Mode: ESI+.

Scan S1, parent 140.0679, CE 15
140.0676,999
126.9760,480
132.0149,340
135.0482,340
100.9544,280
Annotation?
Best ion formula, uncertain: C5H11NNaO2+. This ion alone may not settle the call. Much of the strong signal is not assigned to this ion. Retention 23 s.

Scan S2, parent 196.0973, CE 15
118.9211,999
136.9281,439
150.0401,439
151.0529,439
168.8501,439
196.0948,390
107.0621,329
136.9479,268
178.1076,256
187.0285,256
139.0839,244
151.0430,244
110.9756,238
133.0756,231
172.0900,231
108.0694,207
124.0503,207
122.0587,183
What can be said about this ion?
Best ion formula, uncertain: C10H14NO3+. This scan alone may not settle the call. Much of the strong signal is not assigned to this ion. Retention 82 s.

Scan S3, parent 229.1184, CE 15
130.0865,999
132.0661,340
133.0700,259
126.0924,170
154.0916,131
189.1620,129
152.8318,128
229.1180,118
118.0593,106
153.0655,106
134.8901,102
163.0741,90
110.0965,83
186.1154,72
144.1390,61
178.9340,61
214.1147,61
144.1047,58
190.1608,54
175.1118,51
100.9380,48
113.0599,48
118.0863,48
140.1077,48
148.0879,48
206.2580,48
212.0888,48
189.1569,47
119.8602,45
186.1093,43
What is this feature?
Best ion formula, uncertain: C10H17N2O4+. Confidence 0.54. Retention 45 s.
Fragment ions: 110.0965 C7H12N+ | 113.0599 C6H9O2+ | 118.0863 C5H12NO2+ | 126.0924 C7H12NO+ | 130.0865 C6H12NO2+ (C4H5NO2 lost) | 132.0661 C5H10NO3+ (C5H7NO lost) | 140.1077 C8H14NO+ (C2H3NO3 lost) | 153.0655 C7H9N2O2+ (C3H8O2 lost) | 229.1180 C10H17N2O4+ (precursor)

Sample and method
Instrument: Waters SYNAPT G2-S
